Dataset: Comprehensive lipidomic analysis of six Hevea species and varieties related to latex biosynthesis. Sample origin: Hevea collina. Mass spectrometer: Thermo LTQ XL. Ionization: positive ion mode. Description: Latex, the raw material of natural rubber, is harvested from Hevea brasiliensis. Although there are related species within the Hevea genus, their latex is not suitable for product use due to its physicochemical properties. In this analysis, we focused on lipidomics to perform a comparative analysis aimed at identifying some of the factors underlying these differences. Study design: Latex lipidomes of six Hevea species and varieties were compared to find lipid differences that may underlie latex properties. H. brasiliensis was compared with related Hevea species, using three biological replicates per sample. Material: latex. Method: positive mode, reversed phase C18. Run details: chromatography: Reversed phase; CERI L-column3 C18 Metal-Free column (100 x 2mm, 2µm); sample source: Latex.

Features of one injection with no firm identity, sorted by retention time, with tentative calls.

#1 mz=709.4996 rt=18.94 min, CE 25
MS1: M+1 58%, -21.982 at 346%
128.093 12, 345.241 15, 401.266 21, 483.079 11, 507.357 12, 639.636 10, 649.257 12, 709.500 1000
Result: Ion C42H70NaO7+, likely [M+Na]+ of C42H70O7; structure open.

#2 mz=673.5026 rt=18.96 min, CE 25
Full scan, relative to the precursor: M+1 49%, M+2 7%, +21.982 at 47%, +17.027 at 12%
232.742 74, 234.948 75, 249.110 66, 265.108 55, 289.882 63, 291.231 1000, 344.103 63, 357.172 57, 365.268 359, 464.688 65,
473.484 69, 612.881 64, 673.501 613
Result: Ion formula probably C41H69O7+.

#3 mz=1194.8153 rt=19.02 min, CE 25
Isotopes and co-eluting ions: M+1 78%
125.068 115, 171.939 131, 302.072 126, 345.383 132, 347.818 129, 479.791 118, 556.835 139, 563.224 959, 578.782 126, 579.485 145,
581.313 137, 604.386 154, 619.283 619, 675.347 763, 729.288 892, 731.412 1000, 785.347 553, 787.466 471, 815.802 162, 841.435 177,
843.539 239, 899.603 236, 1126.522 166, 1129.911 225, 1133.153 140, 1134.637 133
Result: Ion formula probably C73H112NO12+.

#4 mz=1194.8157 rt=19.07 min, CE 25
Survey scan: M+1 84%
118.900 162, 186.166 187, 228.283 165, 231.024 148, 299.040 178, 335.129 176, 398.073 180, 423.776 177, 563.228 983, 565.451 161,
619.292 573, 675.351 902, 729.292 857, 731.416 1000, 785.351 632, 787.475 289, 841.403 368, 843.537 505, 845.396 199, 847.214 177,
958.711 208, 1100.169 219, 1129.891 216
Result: Ion formula probably C73H112NO12+.

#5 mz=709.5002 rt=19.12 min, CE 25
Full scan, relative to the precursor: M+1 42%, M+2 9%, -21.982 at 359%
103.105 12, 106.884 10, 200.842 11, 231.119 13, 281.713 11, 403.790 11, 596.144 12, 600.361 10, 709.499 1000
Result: Ion formula C42H70NaO7+; adduct and structure open. This ion alone may not settle the call.

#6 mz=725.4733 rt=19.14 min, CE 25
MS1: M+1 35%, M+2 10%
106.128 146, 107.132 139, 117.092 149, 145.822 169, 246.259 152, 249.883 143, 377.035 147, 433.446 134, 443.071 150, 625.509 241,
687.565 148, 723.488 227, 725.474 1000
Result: Ion formula C42H70KO7+; adduct and structure open. This ion alone may not settle the call.

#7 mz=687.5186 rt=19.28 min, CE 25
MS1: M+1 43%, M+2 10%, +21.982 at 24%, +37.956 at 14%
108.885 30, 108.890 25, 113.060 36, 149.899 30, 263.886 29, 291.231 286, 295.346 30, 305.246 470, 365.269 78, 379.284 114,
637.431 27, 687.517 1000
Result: Tentatively CCCCCc1cc(C)c(CCCCCCCCC(=O)OCC(CO)OC(=O)CCCCCCCCCCc2oc(CCC)c(C)c2C)o1 or a related isomer (C42H70O7, [M+H]+).

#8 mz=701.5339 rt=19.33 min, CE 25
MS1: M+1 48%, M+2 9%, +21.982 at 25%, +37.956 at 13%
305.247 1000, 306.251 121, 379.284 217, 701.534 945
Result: Ion formula C43H73O7+; adduct and structure open.

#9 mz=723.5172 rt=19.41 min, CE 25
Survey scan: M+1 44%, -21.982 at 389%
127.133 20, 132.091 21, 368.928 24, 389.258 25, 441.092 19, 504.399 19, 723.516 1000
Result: Ion formula C43H72NaO7+; adduct and structure open. This ion alone may not settle the call.

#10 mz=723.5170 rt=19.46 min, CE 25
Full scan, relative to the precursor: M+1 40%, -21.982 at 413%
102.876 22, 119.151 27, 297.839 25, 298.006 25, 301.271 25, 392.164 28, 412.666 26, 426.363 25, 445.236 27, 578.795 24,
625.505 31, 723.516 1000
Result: Ion formula C43H72NaO7+; adduct and structure open. This ion alone may not settle the call.

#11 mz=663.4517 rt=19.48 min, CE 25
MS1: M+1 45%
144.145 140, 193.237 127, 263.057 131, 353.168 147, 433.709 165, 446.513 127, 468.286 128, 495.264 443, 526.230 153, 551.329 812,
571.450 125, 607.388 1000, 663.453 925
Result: Losses from the precursor: C4H8 to 607.388. Ion formula C42H64O4P+; adduct and structure open. A better scan would help confirm this.

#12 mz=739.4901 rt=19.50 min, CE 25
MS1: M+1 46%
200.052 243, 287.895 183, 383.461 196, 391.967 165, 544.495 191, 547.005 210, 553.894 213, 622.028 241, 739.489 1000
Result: Ion formula C43H72KO7+; adduct and structure open. This ion alone may not settle the call. Some main peaks are unassigned, so the spectrum may be mixed.

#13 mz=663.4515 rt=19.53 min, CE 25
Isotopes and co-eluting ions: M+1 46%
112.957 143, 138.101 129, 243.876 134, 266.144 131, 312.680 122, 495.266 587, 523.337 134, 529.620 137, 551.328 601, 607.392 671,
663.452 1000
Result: Ion formula C42H64O4P+; adduct and structure open. A better scan would help confirm this.

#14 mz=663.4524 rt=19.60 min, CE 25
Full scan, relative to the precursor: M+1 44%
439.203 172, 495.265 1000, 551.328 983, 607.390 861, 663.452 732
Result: Ion formula C42H64O4P+; adduct and structure open.

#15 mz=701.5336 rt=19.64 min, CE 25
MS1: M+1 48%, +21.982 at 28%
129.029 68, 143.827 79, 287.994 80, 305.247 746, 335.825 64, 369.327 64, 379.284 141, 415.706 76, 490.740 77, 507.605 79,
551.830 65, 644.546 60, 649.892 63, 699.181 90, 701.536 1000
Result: Ion formula probably C43H73O7+.
